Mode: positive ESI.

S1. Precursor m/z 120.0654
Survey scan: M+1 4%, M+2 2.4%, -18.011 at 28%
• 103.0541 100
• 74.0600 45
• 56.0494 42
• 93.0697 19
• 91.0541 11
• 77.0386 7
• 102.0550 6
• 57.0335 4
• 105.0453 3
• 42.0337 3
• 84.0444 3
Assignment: Composition C4H10NO3+; not identified further. Elutes at 1042 s. CE 50.

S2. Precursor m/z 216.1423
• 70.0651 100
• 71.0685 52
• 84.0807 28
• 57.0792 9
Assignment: [M+H]+ of C10H18N2O3; probably H-Pro-Val-OH, CC(C)C(NC(=O)C1CCCN1)C(=O)O or a near isomer. Likely class: Carboxylic acids and derivatives. The selected precursor is its M+1 isotope peak. The spectrum may be mixed. Elutes at 1041 s. CE 50.

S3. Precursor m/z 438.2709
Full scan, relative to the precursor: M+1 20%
• 84.0806 100 [C5H10N+]
• 129.1022 14 [C6H13N2O+]
• 228.4032 13
• 228.4341 11
• 56.0495 5 [C3H6N+]
• 81.1916 5
• 140.7740 4
• 191.2783 4
• 147.5892 4
• 73.3519 4
• 63.1242 4
Assignment: Best ion formula, uncertain: C21H36N5O5+. Elutes at 1041 s. CE 50.
Ranked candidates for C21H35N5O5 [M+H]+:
- Lysyl-tyrosyl-lysine acetate, NCCCCC(N)C(=O)NC(Cc1ccc(O)cc1)C(=O)NC(CCCCN)C(=O)O, p=20%
- Lys-Lys-Tyr, NCCCCC(N)C(=O)NC(CCCCN)C(=O)NC(Cc1ccc(O)cc1)C(=O)O, p=5%
- other, p=75%

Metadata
Organism: Escherichia coli
MS platform: Thermo Orbitrap Exploris 240
Material: culture supernatant
Dose: 4x MIC
Time: 4 h
Strain: clinical isolate
Project: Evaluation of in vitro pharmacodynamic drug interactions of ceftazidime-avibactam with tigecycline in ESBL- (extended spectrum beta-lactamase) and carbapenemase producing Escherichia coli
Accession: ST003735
